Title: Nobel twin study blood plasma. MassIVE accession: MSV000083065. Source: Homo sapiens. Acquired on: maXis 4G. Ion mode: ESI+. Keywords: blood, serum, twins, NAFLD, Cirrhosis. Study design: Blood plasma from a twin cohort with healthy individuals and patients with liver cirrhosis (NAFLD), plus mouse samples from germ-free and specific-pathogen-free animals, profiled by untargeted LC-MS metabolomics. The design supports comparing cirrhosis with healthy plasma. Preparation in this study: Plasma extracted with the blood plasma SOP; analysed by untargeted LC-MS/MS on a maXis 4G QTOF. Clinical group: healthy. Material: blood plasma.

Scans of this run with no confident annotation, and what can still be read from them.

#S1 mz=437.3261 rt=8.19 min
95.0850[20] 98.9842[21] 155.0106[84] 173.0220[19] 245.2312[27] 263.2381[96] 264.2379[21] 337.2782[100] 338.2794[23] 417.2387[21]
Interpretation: Best ion formula, uncertain: C26H45O5+. This scan alone may not settle the call. Much of the strong signal is not assigned to this ion.

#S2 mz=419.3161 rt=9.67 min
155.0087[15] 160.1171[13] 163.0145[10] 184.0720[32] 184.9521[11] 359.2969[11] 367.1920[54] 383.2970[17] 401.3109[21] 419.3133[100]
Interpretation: Unassigned.

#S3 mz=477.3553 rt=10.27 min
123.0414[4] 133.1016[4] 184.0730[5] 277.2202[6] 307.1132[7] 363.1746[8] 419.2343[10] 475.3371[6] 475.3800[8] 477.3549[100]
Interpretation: Low-mass fragments fit 133.1016 C10H13+.
